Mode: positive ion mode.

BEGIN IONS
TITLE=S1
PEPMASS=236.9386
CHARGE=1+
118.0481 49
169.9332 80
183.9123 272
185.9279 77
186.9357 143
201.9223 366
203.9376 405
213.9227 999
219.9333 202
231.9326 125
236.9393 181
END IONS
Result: Reads as inorganic or metal-containing ion. Estimated probability 0.80. Elutes at 3.1 min.

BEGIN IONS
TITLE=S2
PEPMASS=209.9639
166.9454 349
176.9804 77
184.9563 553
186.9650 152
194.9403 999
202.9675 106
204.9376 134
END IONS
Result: Reads as inorganic or metal-containing ion. Estimated probability 0.80. Elutes at 3.1 min.

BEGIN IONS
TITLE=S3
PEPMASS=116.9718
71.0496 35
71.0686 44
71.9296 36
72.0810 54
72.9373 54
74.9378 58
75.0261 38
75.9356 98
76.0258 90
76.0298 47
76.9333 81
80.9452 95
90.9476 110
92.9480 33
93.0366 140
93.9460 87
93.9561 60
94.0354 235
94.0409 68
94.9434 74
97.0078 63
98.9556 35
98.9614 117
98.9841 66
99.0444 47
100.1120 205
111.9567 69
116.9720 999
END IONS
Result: Precursor loses H2O to 98.9614. Elutes at 3.2 min.

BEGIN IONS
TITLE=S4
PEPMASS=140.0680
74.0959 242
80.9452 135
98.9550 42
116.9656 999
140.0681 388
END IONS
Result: Reads as inorganic or metal-containing ion. Estimated probability 0.80. Elutes at 3.3 min.

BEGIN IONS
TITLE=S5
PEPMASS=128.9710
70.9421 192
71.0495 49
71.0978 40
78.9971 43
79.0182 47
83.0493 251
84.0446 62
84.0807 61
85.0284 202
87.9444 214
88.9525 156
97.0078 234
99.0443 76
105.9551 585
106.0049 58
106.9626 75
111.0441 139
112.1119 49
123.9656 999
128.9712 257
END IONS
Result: Not annotated. Elutes at 3.3 min.

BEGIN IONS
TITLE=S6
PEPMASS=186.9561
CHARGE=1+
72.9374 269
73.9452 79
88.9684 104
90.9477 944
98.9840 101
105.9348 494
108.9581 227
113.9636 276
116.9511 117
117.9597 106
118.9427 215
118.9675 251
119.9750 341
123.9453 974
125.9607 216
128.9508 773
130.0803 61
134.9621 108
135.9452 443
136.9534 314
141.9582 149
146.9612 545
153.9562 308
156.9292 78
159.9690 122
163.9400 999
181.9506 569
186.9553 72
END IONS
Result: Reads as inorganic or metal-containing ion. Estimated probability 0.80. Elutes at 3.3 min.

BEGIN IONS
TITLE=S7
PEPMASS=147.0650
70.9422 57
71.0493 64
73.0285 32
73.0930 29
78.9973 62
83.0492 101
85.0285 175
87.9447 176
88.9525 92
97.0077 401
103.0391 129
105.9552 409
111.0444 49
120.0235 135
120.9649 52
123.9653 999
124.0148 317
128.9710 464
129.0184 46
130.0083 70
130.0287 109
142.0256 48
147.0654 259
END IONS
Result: Best ion formula, uncertain: C6H11O4+. Much of the strong signal is not assigned to this ion. Elutes at 3.4 min.

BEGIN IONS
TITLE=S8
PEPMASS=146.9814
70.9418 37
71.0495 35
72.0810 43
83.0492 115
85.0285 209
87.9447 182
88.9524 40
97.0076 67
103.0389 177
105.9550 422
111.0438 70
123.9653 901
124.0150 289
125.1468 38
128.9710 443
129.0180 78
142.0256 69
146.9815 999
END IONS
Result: Precursor loses H2O to 128.9710. Elutes at 3.5 min.

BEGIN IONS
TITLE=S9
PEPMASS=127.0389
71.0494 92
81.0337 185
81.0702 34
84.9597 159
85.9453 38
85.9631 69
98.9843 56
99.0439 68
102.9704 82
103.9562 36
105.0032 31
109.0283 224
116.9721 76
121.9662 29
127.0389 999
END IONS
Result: The ion is C6H7O3+. Elutes at 3.5 min.

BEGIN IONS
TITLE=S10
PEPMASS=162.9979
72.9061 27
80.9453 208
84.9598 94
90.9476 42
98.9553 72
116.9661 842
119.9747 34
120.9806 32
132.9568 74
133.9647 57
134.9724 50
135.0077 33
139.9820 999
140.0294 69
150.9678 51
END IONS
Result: Reads as inorganic or metal-containing ion. Estimated probability 0.80. Elutes at 3.6 min.

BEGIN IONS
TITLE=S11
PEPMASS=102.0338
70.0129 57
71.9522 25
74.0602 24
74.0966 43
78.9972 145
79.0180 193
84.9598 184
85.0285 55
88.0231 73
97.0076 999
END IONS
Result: Unassigned. Elutes at 3.6 min.

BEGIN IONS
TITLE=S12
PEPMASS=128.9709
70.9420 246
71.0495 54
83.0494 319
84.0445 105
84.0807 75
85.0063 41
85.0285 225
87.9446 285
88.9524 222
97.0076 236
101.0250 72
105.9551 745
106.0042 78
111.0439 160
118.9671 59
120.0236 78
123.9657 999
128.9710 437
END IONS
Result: Not annotated. Elutes at 3.8 min.

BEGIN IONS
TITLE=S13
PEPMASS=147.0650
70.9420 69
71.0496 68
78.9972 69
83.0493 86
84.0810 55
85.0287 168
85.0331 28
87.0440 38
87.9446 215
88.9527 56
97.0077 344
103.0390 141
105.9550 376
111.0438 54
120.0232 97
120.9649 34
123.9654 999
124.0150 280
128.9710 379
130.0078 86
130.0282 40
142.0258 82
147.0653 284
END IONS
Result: Best ion formula, uncertain: C6H11O4+. Much of the strong signal is not assigned to this ion. Elutes at 3.8 min.

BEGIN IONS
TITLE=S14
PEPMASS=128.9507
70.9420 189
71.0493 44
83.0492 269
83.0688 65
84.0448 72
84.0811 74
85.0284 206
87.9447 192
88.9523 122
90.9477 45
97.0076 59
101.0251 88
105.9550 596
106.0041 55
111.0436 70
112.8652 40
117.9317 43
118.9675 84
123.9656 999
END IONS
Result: No annotation. Elutes at 3.9 min.

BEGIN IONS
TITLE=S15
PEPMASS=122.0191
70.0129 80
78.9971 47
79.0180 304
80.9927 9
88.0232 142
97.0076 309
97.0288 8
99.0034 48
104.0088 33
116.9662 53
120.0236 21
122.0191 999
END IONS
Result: Precursor loses H2O to 104.0088. Elutes at 4.0 min.

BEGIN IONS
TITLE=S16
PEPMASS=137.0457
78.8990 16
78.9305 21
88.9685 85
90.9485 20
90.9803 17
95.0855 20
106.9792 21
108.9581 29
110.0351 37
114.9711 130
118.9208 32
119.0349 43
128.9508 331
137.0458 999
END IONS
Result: The ion is C5H5N4O+. Elutes at 4.0 min.

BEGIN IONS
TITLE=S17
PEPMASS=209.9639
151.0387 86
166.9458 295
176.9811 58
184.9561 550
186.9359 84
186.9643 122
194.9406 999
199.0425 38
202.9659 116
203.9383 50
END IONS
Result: Reads as inorganic or metal-containing ion. Estimated probability 0.80. Elutes at 4.1 min.

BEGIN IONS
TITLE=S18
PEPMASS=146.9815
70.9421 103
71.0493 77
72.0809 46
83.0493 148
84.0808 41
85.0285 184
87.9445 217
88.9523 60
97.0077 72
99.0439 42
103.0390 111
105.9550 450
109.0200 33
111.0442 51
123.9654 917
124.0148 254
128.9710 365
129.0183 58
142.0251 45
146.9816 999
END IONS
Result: Precursor loses H2O to 128.9710. Elutes at 4.2 min.

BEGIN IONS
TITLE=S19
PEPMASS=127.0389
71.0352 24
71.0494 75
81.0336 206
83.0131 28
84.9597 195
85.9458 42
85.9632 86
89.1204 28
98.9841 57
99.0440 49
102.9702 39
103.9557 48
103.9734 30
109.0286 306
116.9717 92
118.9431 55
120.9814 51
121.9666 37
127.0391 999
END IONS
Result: The ion is C6H7O3+. Elutes at 4.3 min.

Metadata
MS platform: Q Exactive
Run type: blank
Method: Q Exactive, Scherzo column
Title: Fungal symbiont annotation validation
Keywords: Fungal symbiont
